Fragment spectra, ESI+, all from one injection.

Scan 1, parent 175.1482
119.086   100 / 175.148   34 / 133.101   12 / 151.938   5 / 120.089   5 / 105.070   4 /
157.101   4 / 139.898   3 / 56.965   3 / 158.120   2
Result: Composition C13H19+; not identified further. A better scan would help confirm this. Estimated probability 0.98. It comes off at 3.0 min.
Peak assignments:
119.086 C9H11+
133.101 C10H13+
175.148 C13H19+ precursor

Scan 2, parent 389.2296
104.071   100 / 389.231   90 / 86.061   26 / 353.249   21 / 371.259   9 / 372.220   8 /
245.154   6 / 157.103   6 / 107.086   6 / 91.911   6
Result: Best ion formula, uncertain: C21H34NaO5+. A better scan would help confirm this. Some main peaks are unassigned, so the spectrum may be mixed. It comes off at 3.7 min.

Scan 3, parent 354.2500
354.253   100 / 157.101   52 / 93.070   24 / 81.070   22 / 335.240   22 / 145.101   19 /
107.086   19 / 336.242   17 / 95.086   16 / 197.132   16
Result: Best ion formula, uncertain: C24H33O2+. The selected precursor is its M+1 isotope peak. Estimated probability 0.63. It comes off at 4.0 min.

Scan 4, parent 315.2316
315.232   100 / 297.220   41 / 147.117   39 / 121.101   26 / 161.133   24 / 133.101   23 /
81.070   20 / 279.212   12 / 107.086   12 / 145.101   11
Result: Composition C21H31O2+; not identified further. Likely class: Steroids and steroid derivatives. Estimated probability 1.00. It comes off at 4.0 min.
Peak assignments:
81.070 C6H9+
107.086 C8H11+
121.101 C9H13+
133.101 C10H13+
145.101 C11H13+
147.117 C11H15+
161.133 C12H17+
315.232 C21H31O2+ precursor
Ranked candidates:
Alfaxalone, CC(=O)C1CCC2C3CCC4CC(O)CCC4(C)C3C(=O)CC12C as [M+H-H2O]+: 0.30
16-Dehydropregnenolone, CC(=O)C1=CCC2C3CC=C4CC(O)CCC4(C)C3CCC12C as [M+H]+: 0.11
21-Hydroxypregnenolone, CC12CCC(O)CC1=CCC1C2CCC2(C)C(C(=O)CO)CCC12 as [M+H-H2O]+: 0.10
CC12CC(=O)C3C(CCC4CC(O)CCC43C)C1CCC2=CCO as [M+H-H2O]+: 0.06
3alpha,20alpha,21-Trihydroxy-5beta-pregnane-11-one, CC12CC(=O)C3C(CCC4CC(O)CCC43C)C1CCC2C(O)CO as [M+H-2H2O]+: 0.06
something else: 0.37

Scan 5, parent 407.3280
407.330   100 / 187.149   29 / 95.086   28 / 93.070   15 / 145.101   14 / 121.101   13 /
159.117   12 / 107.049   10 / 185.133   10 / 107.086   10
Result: By mass alone: 159.117 C12H15+, 145.101 C11H13+, 121.101 C9H13+, 107.086 C8H11+, 107.049 C7H7O+, 95.086 C7H11+, 93.070 C7H9+. Formula: undetermined. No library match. It comes off at 4.9 min.

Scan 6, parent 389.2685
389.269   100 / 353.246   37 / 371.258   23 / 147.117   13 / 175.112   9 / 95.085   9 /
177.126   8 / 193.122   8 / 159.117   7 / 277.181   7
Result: Composition C24H37O4+; not identified further. Likely class: Steroids and steroid derivatives. Estimated probability 0.99. It comes off at 5.0 min.
Peak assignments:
95.085 C7H11+
147.117 C11H15+
159.117 C12H15+
175.112 C12H15O+
193.122 C12H17O2+
277.181 C17H25O3+
371.258 C24H35O3+
389.269 C24H37O4+ precursor
Ranked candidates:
3beta-Hydroxy-7-oxochol-5-en-24-oic Acid, CC(CCC(=O)O)C1CCC2C3C(=O)C=C4CC(O)CCC4(C)C3CCC12C as [M+H]+: 0.13
3beta-Hydroxy-11-oxo-5beta-chol-8-en-24-oic Acid, CC(CCC(=O)O)C1CCC2C3=C(C(=O)CC21C)C1(C)CCC(O)CC1CC3 as [M+H]+: 0.10
CC(CCC(=O)O)C1CCC2C3C(=O)C(O)C4CC(O)CCC4(C)C3CCC12C as [M+H-H2O]+: 0.06
3,6-Diketocholanic acid, CC(CCC(=O)O)C1CCC2C3CC(=O)C4CC(=O)CCC4(C)C3CCC12C as [M+H]+: 0.05
CC(CCC(=O)O)C1CCC2C3CCC4CC(=O)C(=O)CC4(C)C3CCC12C as [M+H]+: 0.04
something else: 0.62

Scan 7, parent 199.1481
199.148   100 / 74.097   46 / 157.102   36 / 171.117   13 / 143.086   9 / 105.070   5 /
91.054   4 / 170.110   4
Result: Composition C15H19+; not identified further. Possibly formed in the source. Estimated probability 1.00. It comes off at 5.2 min.
Peak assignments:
91.054 C7H7+
105.070 C8H9+
143.086 C11H11+
157.102 C12H13+
171.117 C13H15+
199.148 C15H19+ precursor

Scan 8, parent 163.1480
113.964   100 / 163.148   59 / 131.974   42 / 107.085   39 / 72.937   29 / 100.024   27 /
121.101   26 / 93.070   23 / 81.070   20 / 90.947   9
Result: Best ion formula, uncertain: C12H19+. Possibly formed in the source. Some main peaks are unassigned, so the spectrum may be mixed. It comes off at 5.7 min.

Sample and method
Organism: Rattus norvegicus
MS platform: Q Exactive
Preparation in this study: Cecum content extracted in 50% methanol, diluted 10x, 5 uL injected; C18 reverse-phase UHPLC on Thermo Q Exactive, positive mode LC-MS/MS.
Sample metadata: setting: site MI; method: C18 reverse phase, positive mode, Q Exactive; material: cecum; extract: 50% MeOH
Data set: CMI - SEED - Cecum Metabolomics
Accession: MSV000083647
